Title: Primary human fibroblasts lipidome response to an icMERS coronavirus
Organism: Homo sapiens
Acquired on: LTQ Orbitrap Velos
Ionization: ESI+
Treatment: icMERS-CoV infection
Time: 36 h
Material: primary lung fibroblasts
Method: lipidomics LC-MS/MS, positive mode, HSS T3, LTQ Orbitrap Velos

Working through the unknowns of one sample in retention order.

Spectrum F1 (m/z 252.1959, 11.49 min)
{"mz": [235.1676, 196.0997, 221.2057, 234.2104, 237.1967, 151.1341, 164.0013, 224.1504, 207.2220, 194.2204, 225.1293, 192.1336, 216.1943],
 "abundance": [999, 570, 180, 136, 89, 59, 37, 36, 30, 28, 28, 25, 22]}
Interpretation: Best ion formula, uncertain: C15H26NO2+.

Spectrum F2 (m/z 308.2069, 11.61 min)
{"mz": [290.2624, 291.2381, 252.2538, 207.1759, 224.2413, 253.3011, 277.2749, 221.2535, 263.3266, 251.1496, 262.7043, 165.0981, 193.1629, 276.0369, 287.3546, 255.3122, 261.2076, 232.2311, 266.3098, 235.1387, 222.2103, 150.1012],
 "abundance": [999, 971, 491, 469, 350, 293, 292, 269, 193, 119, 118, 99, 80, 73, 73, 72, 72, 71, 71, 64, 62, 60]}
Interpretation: Best ion formula, uncertain: C14H30NO6+. This ion alone may not settle the call. Much of the strong signal is not assigned to this ion.

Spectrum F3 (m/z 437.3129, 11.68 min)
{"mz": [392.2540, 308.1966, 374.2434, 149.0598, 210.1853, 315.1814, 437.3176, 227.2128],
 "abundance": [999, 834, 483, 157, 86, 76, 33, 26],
 "label": ["C21H34N3O4+ (loss of C2H7N)", "C16H26N3O3+", "C21H32N3O3+ (loss of C2H9NO)", "C9H9O2+", "C13H24NO+", "", "", ""]}
Interpretation: Best ion formula, uncertain: C23H41N4O4+. Confidence 0.54.

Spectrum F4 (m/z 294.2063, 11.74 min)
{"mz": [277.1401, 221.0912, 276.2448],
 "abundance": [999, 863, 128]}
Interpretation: Best ion formula, uncertain: C17H28NO3+. A better scan would help confirm this. Much of the strong signal is not assigned to this ion.

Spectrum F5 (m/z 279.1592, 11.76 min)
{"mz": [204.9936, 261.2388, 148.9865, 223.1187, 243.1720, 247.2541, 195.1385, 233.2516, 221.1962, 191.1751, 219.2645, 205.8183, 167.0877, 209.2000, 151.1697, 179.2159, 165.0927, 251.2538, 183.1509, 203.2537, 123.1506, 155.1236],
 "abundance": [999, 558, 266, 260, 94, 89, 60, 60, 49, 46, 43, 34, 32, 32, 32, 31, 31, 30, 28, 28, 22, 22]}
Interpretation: Composition C16H23O4+; not identified further. A better scan would help confirm this. Much of the strong signal is not assigned to this ion.

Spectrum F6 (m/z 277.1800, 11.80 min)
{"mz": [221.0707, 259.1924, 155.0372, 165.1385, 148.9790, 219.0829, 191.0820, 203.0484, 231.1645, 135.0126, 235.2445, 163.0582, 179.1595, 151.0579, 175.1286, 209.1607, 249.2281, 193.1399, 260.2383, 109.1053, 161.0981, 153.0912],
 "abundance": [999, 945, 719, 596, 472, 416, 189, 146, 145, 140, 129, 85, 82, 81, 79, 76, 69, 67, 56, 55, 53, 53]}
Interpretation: Composition C17H25O3+; not identified further. A better scan would help confirm this. Much of the strong signal is not assigned to this ion.

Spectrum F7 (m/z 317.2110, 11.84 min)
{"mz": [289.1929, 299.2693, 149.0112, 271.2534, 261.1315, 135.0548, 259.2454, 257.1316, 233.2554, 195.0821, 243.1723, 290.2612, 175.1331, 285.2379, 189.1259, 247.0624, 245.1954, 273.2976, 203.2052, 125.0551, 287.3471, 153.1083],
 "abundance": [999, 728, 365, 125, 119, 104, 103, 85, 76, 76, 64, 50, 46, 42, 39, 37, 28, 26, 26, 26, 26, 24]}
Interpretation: Composition C20H29O3+; not identified further. A better scan would help confirm this. Much of the strong signal is not assigned to this ion.

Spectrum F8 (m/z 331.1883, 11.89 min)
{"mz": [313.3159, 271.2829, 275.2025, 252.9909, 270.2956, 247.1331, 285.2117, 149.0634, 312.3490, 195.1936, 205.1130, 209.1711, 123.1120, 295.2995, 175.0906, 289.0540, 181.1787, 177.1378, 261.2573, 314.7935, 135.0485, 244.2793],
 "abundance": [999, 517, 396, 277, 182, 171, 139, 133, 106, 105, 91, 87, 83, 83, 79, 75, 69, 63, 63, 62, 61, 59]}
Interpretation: Composition C18H28NaO4+; not identified further. This ion alone may not settle the call. Much of the strong signal is not assigned to this ion.

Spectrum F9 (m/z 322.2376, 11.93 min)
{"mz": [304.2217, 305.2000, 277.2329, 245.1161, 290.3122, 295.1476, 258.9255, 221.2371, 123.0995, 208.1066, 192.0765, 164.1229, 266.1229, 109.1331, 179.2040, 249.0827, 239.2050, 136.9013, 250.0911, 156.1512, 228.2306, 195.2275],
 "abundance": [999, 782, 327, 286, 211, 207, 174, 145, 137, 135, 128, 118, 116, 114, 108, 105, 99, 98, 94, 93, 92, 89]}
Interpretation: Best ion formula, uncertain: C19H32NO3+. Much of the strong signal is not assigned to this ion.

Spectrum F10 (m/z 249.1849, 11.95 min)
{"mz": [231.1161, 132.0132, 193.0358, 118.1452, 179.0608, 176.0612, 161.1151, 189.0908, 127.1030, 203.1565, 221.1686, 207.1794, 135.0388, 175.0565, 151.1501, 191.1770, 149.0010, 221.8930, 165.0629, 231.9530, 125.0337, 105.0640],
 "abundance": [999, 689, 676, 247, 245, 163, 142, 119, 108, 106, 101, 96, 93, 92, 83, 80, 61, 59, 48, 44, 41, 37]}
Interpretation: Composition C16H25O2+; not identified further. A better scan would help confirm this. Much of the strong signal is not assigned to this ion.

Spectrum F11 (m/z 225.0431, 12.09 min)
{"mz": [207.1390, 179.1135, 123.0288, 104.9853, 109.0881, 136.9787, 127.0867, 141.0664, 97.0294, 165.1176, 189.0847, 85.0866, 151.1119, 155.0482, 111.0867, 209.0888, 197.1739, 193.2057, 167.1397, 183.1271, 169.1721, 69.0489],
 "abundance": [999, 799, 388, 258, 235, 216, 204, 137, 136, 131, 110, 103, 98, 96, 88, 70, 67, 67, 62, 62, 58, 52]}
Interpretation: Unassigned.

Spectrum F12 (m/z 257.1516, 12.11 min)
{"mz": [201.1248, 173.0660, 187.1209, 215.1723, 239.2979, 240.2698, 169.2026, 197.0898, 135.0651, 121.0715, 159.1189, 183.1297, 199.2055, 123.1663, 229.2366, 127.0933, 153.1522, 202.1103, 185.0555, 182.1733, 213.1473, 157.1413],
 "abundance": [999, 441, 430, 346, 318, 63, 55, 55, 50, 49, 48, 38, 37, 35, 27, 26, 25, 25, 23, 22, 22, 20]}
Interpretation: Composition C15H22NaO2+; not identified further. This ion alone may not settle the call. Much of the strong signal is not assigned to this ion.

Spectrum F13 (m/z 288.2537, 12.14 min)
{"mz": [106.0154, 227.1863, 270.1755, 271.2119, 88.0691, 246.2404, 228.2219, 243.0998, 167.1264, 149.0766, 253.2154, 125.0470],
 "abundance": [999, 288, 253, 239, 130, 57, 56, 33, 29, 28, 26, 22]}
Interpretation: Best ion formula, uncertain: C16H34NO3+. A better scan would help confirm this. Much of the strong signal is not assigned to this ion.

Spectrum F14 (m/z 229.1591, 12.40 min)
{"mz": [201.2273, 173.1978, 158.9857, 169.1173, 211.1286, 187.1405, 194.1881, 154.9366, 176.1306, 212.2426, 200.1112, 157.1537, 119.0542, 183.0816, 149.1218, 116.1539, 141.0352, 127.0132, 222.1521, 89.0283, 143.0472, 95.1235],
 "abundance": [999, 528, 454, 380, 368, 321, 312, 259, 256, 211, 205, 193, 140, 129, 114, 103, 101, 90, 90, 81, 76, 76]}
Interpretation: Best ion formula, uncertain: C16H21O+. A better scan would help confirm this. Much of the strong signal is not assigned to this ion.

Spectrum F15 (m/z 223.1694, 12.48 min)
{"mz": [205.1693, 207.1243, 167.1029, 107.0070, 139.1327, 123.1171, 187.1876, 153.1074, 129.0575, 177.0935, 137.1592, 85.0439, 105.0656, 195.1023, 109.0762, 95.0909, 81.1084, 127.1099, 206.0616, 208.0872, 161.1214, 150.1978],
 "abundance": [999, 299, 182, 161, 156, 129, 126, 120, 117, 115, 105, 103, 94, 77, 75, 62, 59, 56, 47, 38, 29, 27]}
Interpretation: Best ion formula, uncertain: C14H23O2+. A better scan would help confirm this. Much of the strong signal is not assigned to this ion.

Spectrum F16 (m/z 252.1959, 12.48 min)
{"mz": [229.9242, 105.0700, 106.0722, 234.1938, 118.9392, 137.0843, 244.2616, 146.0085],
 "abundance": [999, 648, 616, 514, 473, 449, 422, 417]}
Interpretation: Best ion formula, uncertain: C15H26NO2+.

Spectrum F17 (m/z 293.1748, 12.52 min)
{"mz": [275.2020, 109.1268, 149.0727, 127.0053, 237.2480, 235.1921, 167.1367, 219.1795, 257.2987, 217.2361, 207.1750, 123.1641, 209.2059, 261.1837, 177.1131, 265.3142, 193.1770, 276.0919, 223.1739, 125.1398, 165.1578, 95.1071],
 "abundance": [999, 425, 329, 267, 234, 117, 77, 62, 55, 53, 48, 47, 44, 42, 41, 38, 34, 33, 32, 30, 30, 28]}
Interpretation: Composition C17H25O4+; not identified further. A better scan would help confirm this. Much of the strong signal is not assigned to this ion.

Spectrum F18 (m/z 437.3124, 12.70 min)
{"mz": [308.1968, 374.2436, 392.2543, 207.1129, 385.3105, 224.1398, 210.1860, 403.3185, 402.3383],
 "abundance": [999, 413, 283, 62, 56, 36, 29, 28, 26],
 "label": ["C16H26N3O3+", "C21H32N3O3+ (loss of C2H9NO)", "C21H34N3O4+ (loss of C2H7N)", "C11H15N2O2+", "", "", "", "", ""]}
Interpretation: Best ion formula, uncertain: C23H41N4O4+. Confidence 0.54.

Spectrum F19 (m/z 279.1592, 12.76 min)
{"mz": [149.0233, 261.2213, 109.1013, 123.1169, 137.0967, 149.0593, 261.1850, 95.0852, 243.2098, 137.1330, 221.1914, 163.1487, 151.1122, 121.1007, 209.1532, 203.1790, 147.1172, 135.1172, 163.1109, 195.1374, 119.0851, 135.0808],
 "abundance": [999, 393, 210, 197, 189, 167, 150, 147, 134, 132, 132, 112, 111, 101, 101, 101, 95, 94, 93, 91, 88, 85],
 "label": ["C8H5O3+", "", "C8H13+", "C9H15+", "C9H13O+", "C9H9O2+", "", "C7H11+", "", "C10H17+", "", "C12H19+", "C10H15O+", "C9H13+", "C13H21O2+ (loss of C3H2O2)", "", "C11H15+", "C10H15+", "C11H15O+", "C12H19O2+ (loss of C4H4O2)", "C9H11+", "C9H11O+"]}
Interpretation: Likely formula C16H22O4 ([M+H]+, ion C16H23O4+). Class: Benzene and substituted derivatives. Confidence 1.00.
Ranked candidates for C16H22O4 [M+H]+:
- Dibutyl phthalate, CCCCOC(=O)c1ccccc1C(=O)OCCCC 0.17
- MEHP, CCCCC(CC)COC(=O)c1ccccc1C(=O)O 0.08
- Diisobutyl phthalate, CC(C)COC(=O)c1ccccc1C(=O)OCC(C)C 0.08
- Octyl hydrogen phthalate, CCCCCCCCOC(=O)c1ccccc1C(=O)O 0.07
- something else 0.60

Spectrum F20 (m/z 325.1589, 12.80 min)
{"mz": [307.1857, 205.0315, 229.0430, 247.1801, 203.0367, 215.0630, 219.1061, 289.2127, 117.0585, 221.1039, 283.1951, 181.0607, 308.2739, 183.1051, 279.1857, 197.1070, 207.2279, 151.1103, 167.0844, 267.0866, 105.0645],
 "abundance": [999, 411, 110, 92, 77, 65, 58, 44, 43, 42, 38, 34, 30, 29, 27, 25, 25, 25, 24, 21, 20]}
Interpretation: Composition C24H21O+; not identified further. A better scan would help confirm this. Much of the strong signal is not assigned to this ion.

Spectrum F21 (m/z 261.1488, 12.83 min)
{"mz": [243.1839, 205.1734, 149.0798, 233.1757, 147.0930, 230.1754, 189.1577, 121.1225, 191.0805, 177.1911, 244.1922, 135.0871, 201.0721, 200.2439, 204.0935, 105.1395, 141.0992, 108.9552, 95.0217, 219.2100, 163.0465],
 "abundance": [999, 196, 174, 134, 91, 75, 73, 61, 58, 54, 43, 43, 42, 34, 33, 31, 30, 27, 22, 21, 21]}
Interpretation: Composition C16H21O3+; not identified further. A better scan would help confirm this. Much of the strong signal is not assigned to this ion.

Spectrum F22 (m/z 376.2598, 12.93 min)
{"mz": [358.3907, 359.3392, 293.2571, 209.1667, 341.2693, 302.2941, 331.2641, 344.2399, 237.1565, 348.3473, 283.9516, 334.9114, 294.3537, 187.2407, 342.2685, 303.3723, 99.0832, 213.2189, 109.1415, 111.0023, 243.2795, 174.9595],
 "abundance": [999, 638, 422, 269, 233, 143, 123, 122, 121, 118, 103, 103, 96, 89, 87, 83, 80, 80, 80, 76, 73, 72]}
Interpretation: Composition C21H34N3O3+; not identified further. A better scan would help confirm this.
